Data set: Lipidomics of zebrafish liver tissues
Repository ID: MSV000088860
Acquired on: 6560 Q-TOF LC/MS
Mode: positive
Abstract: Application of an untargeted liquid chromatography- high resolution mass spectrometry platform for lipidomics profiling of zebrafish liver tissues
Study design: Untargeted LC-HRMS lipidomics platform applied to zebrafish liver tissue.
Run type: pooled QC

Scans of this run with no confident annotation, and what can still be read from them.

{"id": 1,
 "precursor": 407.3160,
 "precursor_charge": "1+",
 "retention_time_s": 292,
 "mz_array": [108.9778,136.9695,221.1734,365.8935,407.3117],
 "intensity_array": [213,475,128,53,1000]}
Ion formula probably C23H44NaO4+. This ion alone may not settle the call.

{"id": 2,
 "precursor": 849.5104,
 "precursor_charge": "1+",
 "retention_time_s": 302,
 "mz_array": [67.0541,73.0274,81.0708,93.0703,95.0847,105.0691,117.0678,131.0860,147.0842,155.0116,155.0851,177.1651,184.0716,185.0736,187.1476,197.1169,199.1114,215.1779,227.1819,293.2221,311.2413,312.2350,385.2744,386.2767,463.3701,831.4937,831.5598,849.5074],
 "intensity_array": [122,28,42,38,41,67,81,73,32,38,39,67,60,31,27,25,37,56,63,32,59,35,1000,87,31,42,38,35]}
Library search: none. No formula scored well. Low-mass fragments fit 131.0860 C10H11+, 105.0691 C8H9+, 67.0541 C5H7+.

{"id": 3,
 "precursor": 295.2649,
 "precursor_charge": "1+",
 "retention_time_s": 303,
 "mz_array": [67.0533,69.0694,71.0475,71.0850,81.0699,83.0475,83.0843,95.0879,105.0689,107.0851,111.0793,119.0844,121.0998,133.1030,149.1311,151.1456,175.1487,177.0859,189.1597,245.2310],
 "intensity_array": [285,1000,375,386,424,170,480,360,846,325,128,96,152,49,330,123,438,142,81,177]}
Ion formula C19H35O2+; adduct and structure open. A better scan would help confirm this. Estimated probability 0.98.
Annotated peaks: 119.0844 = C9H11+; 111.0793 = C7H11O+; 107.0851 = C8H11+; 105.0689 = C8H9+; 81.0699 = C6H9+; 71.0850 = C5H11+; 69.0694 = C5H9+; 67.0533 = C5H7+
